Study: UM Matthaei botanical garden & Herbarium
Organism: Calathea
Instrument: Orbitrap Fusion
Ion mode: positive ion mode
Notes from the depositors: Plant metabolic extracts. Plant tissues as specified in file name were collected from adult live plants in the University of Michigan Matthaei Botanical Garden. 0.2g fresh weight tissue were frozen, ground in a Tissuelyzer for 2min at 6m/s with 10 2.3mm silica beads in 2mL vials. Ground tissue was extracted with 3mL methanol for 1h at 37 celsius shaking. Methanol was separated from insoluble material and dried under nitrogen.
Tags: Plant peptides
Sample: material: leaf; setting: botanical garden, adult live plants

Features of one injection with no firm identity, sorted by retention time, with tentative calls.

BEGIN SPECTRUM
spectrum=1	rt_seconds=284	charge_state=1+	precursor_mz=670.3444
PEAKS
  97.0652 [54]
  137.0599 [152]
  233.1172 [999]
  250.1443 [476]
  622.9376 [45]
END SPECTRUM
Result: Ion formula probably C42H45N4O4+. The selected precursor is its M+1 isotope peak.

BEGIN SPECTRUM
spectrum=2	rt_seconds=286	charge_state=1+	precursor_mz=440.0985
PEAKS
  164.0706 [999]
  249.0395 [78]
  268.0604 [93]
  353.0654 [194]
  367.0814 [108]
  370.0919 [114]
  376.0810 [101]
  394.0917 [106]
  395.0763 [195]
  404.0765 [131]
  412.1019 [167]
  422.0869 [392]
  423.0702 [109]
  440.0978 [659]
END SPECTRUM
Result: Ion C22H18NO9+, likely [M+H]+ of C22H17NO9; structure open.
Peaks: m/z 440.0978 C22H18NO9+ precursor | m/z 423.0702 C22H15O9+ loss of NH3 | m/z 422.0869 C22H16NO8+ loss of H2O | m/z 412.1019 C21H18NO8+ loss of CO | m/z 404.0765 C22H14NO7+ loss of 2 H2O | m/z 395.0763 C21H15O8+ loss of CH3NO | m/z 394.0917 C21H16NO7+ loss of CH2O2 | m/z 376.0810 C21H14NO6+ loss of CH2O2 + H2O | m/z 370.0919 C19H16NO7+ loss of C3H2O2 | m/z 367.0814 C20H15O7+ loss of C2H3NO2 | m/z 353.0654 C19H13O7+ loss of C3H5NO2 | m/z 268.0604 C15H10NO4+ loss of C7H8O5 | m/z 249.0395 C12H9O6+ loss of C10H9NO3 | m/z 164.0706 C9H10NO2+

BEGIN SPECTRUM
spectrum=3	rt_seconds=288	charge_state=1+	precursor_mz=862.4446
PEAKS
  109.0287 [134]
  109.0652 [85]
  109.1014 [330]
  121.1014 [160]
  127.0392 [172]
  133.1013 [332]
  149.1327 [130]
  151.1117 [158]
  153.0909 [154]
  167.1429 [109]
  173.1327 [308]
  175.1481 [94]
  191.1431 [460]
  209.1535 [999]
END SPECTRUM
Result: Fragments with one fitting formula: 173.1327 C13H17+, 149.1327 C11H17+, 133.1013 C10H13+, 121.1014 C9H13+, 109.1014 C8H13+, 109.0652 C7H9O+, 109.0287 C6H5O2+.

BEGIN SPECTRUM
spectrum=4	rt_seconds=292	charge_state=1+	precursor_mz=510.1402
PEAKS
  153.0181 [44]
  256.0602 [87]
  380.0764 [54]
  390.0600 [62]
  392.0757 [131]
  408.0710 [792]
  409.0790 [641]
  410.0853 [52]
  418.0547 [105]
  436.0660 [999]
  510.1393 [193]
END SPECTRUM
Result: Ranked ion formulas (unconfirmed): C26H24NO10+ 0.70. Assuming C26H24NO10+: main product ions: 436.0660 C22H14NO9+, 408.0710 C21H14NO8+, 392.0757 C21H14NO7+, 390.0600 C21H12NO7+, 380.0764 C20H14NO7+, 256.0602 C14H10NO4+, 153.0181 C7H5O4+.

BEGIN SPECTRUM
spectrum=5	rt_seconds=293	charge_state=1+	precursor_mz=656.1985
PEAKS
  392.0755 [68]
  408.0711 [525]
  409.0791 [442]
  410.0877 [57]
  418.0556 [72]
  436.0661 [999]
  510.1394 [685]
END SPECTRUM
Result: Precursor loses C6H10O4 to 510.1394. Ranked ion formulas (unconfirmed): C32H34NO14+ 0.48.

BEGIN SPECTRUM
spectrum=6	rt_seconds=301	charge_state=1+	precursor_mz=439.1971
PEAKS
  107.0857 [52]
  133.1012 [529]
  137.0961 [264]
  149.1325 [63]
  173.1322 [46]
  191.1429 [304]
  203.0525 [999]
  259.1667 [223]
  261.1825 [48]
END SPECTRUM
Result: Composition C22H31O9+; not identified further. This scan alone may not settle the call.

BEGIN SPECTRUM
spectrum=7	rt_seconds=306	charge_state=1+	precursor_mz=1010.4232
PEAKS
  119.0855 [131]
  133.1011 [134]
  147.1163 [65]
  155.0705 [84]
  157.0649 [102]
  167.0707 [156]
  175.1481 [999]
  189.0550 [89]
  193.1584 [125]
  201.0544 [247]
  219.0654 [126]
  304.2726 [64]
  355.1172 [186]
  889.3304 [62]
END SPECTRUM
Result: Fragments with one fitting formula: 147.1163 C11H15+, 133.1011 C10H13+, 119.0855 C9H11+.

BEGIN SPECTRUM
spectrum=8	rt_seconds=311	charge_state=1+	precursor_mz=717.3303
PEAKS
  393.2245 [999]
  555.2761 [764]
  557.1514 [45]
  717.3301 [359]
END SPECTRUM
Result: Ion formula probably C32H54NaO16+.
Peaks: m/z 717.3301 C32H54NaO16+ precursor | m/z 555.2761 C26H44NaO11+ loss of C6H10O5 | m/z 393.2245 C20H34NaO6+
